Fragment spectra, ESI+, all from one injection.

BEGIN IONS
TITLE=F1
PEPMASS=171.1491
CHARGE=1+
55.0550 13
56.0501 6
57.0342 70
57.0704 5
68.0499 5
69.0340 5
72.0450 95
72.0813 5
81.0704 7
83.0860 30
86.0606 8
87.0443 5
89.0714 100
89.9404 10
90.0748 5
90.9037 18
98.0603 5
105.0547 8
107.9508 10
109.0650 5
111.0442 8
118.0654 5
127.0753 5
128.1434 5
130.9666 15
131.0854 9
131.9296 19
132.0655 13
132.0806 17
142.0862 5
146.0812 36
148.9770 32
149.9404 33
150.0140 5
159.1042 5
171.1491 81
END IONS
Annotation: Likely formula C9H18N2O ([M+H]+, ion C9H19N2O+). Confidence 0.81. Retention 81 s.
Fragment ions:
  171.1491: precursor
  128.1434: C8H18N+ (HNCO lost)
  98.0603: C5H8NO+ (C4H11N lost)
  89.0714: C3H9N2O+ (C6H10 lost)
  86.0606: C4H8NO+ (C5H11N lost)
  83.0860: C6H11+ (C3H8N2O lost)
  81.0704: C6H9+ (C3H10N2O lost)
  72.0813: C4H10N+ (C5H9NO lost)
  72.0450: C3H6NO+ (C6H13N lost)
  69.0340: C4H5O+
  68.0499: C4H6N+
  57.0704: C4H9+
  57.0342: C3H5O+
  56.0501: C3H6N+
  55.0550: C4H7+

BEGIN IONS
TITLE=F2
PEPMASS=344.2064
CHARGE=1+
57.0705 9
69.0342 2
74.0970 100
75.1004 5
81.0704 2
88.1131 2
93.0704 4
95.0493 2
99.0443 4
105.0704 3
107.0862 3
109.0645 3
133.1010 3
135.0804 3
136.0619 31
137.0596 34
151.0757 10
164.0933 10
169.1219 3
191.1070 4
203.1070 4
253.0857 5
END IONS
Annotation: Best ion formula, uncertain: C17H30NO6+. Confidence 0.64. Retention 82 s.
Fragment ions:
  151.0757: C9H11O2+
  137.0596: C8H9O2+
  93.0704: C7H9+
  57.0705: C4H9+

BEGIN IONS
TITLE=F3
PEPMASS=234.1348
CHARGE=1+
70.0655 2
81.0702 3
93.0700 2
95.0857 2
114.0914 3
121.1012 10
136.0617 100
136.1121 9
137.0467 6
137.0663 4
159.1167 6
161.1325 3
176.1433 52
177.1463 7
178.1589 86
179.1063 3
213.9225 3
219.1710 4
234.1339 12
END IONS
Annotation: Likely formula C11H15N5O ([M+H]+, ion C11H16N5O+). Some main peaks are unassigned, so the spectrum may be mixed. Retention 82 s.

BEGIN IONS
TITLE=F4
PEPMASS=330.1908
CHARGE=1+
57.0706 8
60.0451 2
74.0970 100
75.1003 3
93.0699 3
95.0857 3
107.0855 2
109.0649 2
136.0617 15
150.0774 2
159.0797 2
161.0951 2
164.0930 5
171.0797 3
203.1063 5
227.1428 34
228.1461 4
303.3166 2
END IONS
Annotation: Tentative formulas, best first: C16H28NO6+ (score 0.56, explains 43%). Under C16H28NO6+: fragment formulas: 203.1063 C13H15O2+, 57.0706 C4H9+. Retention 82 s.

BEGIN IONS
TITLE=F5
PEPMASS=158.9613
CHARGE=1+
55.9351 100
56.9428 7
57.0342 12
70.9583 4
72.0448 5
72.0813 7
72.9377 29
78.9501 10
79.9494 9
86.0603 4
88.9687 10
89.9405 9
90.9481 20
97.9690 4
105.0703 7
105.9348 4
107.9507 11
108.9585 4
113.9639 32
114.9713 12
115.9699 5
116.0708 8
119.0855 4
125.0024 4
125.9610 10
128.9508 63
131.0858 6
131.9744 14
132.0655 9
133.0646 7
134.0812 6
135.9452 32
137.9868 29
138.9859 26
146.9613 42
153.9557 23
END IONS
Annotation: Reads as inorganic or metal-containing ion. Confidence 0.80. Retention 83 s.

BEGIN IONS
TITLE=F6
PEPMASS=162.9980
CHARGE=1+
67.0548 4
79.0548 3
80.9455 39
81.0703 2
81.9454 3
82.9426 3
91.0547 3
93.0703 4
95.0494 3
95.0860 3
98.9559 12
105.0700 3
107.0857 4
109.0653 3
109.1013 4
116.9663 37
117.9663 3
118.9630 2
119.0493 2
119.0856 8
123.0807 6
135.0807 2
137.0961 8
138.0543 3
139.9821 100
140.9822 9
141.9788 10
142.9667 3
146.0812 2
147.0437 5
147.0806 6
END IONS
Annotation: Reads as inorganic or metal-containing ion. Confidence 0.80. Retention 83 s.

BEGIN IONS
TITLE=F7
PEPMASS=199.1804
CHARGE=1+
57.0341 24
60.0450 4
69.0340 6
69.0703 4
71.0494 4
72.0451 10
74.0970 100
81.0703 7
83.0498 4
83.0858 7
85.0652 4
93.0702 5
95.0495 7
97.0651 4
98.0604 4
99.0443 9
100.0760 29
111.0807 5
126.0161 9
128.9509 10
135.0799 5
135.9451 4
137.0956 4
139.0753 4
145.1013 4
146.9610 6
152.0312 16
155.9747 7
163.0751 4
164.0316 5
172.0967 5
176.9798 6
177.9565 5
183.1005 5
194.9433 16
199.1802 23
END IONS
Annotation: Likely formula C11H22N2O ([M+H]+, ion C11H23N2O+). Confidence 0.90. Retention 83 s.
Candidates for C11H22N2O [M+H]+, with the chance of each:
  3-cyclohexyl-1,1-diethylurea, CCN(CC)C(=O)NC1CCCCC1 0.45
  none of these 0.55
Fragment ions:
  199.1802: precursor
  111.0807: C7H11O+ (C4H12N2 lost)
  100.0760: C5H10NO+ (C6H13N lost)
  95.0495: C6H7O+
  93.0702: C7H9+
  83.0858: C6H11+
  81.0703: C6H9+
  74.0970: C4H12N+
  72.0451: C3H6NO+
  69.0340: C4H5O+
  57.0341: C3H5O+

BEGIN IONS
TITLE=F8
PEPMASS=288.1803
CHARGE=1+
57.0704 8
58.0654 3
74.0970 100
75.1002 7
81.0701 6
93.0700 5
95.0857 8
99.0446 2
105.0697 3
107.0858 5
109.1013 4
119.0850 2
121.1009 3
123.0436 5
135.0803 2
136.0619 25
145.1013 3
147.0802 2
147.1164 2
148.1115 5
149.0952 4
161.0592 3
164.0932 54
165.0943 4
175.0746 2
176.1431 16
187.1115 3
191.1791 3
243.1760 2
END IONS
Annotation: Best ion formula, uncertain: C14H26NO5+. Confidence 0.65. Retention 84 s.
Fragment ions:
  176.1431: C12H18N+
  123.0436: C7H7O2+
  107.0858: C8H11+
  95.0857: C7H11+
  93.0700: C7H9+
  81.0701: C6H9+
  57.0704: C4H9+

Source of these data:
Source given for the study: environmental samples
Acquired on: Q Exactive HF
Preparation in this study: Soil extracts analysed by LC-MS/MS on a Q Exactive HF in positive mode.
Setting: forest
Method: positive mode LC-MS/MS, Q Exactive HF
Material: forest soil
Study: Tuebingen Forest Soil Meta-Metabolome
